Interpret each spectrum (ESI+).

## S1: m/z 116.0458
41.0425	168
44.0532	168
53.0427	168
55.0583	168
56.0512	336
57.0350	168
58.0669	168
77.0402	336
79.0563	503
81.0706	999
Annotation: No confident match or formula. Elutes at 3.4 min.

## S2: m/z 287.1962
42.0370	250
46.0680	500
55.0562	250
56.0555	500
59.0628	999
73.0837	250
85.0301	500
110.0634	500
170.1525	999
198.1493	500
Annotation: Small ions: 85.0301 C4H5O2+, 55.0562 C4H7+. Elutes at 3.4 min.

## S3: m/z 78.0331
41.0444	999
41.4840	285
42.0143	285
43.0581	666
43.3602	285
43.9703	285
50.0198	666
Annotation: Ion formula C5H4N+; adduct and structure open. Possibly formed in the source. Much of the strong signal is not assigned to this ion. Elutes at 3.4 min.

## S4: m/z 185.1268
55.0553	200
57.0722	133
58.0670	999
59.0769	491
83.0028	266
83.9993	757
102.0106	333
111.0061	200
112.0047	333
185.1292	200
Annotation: Small ions: 58.0670 C3H8N+. Elutes at 3.3 min.

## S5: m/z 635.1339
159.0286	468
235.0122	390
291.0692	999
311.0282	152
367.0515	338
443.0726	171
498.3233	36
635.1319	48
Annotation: Ranked ion formulas (unconfirmed): C27H27N2O16+ 0.22. Elutes at 3.4 min.

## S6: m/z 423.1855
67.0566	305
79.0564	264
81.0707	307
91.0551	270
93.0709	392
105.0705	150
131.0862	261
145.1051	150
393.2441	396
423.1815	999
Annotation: Small ions: 93.0709 C7H9+, 91.0551 C7H7+, 81.0707 C6H9+, 79.0564 C6H7+. Often a marker: 91.0551 (benzyl or tropylium); isomers are possible. Elutes at 3.3 min.

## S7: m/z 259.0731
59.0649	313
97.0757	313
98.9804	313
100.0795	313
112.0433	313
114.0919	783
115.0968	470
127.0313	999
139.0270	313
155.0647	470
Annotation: Losses from the precursor: C5H8O4 to 127.0313. The spectrum may be mixed. Elutes at 3.3 min.

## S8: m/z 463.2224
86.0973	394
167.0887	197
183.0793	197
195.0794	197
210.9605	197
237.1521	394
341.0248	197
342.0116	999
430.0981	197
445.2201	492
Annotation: Losses from the precursor: H2O to 445.2201. Small ions: 86.0973 C5H12N+. Often a marker: 86.0973 (leucine or isoleucine immonium); isomers are possible. Elutes at 3.4 min.

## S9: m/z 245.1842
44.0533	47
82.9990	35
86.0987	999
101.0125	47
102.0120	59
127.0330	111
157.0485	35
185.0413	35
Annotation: Ion formula probably C12H25N2O3+. The call may need more than this one scan. (p = 0.66). Elutes at 3.3 min.
Chance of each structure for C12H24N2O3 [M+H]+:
Leucylleucine, CC(C)CC(N)C(=O)NC(CC(C)C)C(=O)O (13%)
something else (87%)
Annotated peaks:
86.0987 = C5H12N+ loss of C7H13NO3

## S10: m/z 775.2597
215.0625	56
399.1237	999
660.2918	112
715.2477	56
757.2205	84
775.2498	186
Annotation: Tentatively Riboflavin, Cc1cc2nc3c(=O)[nH]c(=O)nc-3n(CC(O)C(O)C(O)CO)c2cc1C (C17H20N4O6, [2M+Na]+). Class: Pteridines and derivatives. This ion alone may not settle the call. (p = 0.52). Elutes at 3.3 min.
Annotated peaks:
715.2477 = C32H36N8NaO10+ loss of C2H4O2

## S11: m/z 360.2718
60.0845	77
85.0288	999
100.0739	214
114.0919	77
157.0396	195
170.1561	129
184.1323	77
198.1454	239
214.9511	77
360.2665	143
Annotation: A weak lead: CAR 12:0;O, C19H37NO5, [M+H]+. (p = 0.58). Elutes at 3.3 min.
Annotated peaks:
170.1561 = C10H20NO+ loss of C9H18O4
114.0919 = C6H12NO+
85.0288 = C4H5O2+

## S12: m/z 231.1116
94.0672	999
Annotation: Ion C13H15N2O2+, likely [M+H]+ of C13H14N2O2; structure open. (p = 0.83). Elutes at 3.4 min.
Annotated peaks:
94.0672 = C6H8N+ loss of C7H7NO2

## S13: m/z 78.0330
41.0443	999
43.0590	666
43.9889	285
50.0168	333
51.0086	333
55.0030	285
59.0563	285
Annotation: Ion formula C5H4N+; adduct and structure open. Possibly formed in the source. Much of the strong signal is not assigned to this ion. Elutes at 3.4 min.

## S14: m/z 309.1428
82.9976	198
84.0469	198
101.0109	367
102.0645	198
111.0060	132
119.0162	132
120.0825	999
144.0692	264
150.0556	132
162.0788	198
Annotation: Small ions: 120.0825 C8H10N+. Often a marker: 120.0825 (phenylalanine immonium); isomers are possible. Elutes at 3.3 min.

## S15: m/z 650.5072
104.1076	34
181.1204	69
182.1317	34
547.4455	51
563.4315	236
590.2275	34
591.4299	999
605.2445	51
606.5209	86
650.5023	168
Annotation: Ranked ion formulas (unconfirmed): C37H68N3O6+ 0.08. Elutes at 3.4 min.

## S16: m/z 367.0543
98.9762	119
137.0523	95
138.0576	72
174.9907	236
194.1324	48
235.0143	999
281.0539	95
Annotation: Losses from the precursor: C5H8O4 to 235.0143. Ranked ion formulas (unconfirmed): C11H16N2O10P+ 0.24. Elutes at 3.4 min.

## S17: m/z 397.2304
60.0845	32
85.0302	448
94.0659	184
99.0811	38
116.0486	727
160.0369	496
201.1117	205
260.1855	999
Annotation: Small ions: 85.0302 C4H5O2+. Elutes at 3.4 min.

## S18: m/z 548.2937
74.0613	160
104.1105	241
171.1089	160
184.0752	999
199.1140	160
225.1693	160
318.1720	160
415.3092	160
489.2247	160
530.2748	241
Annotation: Losses from the precursor: C3H9N to 489.2247. Small ions: 74.0613 C3H8NO+. Elutes at 3.4 min.

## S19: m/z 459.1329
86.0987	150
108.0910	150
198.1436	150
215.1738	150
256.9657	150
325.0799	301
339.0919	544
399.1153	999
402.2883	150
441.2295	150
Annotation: Losses from the precursor: C2H4O2 to 399.1153. Small ions: 86.0987 C5H12N+. Often a marker: 86.0987 (leucine or isoleucine immonium); isomers are possible. Ranked ion formulas (unconfirmed): C17H23N4O11+ 0.08. Elutes at 3.3 min.

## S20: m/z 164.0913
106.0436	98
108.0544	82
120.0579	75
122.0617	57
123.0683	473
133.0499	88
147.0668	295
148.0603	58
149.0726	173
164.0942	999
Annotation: Losses from the precursor: NH3 to 147.0668, CH5N to 133.0499. Elutes at 3.5 min.

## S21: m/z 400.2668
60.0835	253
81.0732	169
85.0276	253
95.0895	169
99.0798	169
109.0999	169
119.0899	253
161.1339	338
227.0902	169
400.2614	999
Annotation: Small ions: 161.1339 C12H17+. Elutes at 3.4 min.

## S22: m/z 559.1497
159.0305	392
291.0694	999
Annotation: Ion formula C20H24N8NaO10+; adduct and structure open. Class: Purine nucleosides. (p = 0.99). Elutes at 3.4 min.

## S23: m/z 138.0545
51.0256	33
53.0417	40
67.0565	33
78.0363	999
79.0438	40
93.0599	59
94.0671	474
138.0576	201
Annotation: Ion formula C7H8NO2+; adduct and structure open. Possibly formed in the source. Much of the strong signal is not assigned to this ion. Elutes at 3.4 min.

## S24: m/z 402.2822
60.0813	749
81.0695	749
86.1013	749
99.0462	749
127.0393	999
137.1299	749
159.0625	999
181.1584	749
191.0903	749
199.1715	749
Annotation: Ion formula probably C21H40NO6+. The call may need more than this one scan. (p = 0.57). Elutes at 3.3 min.
Annotated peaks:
199.1715 = C12H23O2+
181.1584 = C12H21O+
127.0393 = C6H7O3+
99.0462 = C5H7O2+
81.0695 = C6H9+
60.0813 = C3H10N+

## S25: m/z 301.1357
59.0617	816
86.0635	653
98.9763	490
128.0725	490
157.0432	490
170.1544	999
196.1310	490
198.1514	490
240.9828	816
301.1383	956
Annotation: Small ions: 59.0617 C2H7N2+. Elutes at 3.4 min.

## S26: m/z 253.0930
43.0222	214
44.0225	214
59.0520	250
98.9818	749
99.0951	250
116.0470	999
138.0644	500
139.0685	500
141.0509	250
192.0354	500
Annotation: Ion formula probably C13H14N2NaO2+. This ion alone may not settle the call. Much of the strong signal is not assigned to this ion. Elutes at 3.4 min.

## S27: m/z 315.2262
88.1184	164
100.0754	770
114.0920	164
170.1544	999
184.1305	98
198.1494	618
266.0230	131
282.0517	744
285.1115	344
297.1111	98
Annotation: Ion formula probably C16H31N2O4+. The call may need more than this one scan. (p = 0.71). Elutes at 3.4 min.
Annotated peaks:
198.1494 = C11H20NO2+ loss of C5H11NO2
170.1544 = C10H20NO+ loss of C6H11NO3
114.0920 = C6H12NO+
100.0754 = C5H10NO+

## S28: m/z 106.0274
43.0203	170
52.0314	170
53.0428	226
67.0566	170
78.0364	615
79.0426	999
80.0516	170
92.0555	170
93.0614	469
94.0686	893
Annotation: Ion formula C6H4NO+; adduct and structure open. Possibly formed in the source. Much of the strong signal is not assigned to this ion. Elutes at 3.4 min.

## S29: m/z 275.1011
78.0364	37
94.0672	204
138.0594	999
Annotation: Ion formula C14H15N2O4+; adduct and structure open. This ion alone may not settle the call. Much of the strong signal is not assigned to this ion. Elutes at 3.4 min.

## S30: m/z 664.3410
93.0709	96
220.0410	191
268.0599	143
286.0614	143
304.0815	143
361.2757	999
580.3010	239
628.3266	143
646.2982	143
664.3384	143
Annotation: Losses from the precursor: 2 H2O to 628.3266. Small ions: 93.0709 C7H9+. Elutes at 3.4 min.

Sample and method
Species: Haliotis discus hannai
Mass spectrometer: ABI Sciex 5600 TripleTOF
Treatment: 31 °C acute heat for 3 hours
Method: positive ion mode, HILIC
Acclimation: 30 °C for 62 days
Material: hepatopancreas
Sample: heat exposure: group H exposure to 31°C for 3hours; chromatography: HILIC; Acquity UPLC BEH Amide (100 x 2.1mm, 1.7µm)
Title: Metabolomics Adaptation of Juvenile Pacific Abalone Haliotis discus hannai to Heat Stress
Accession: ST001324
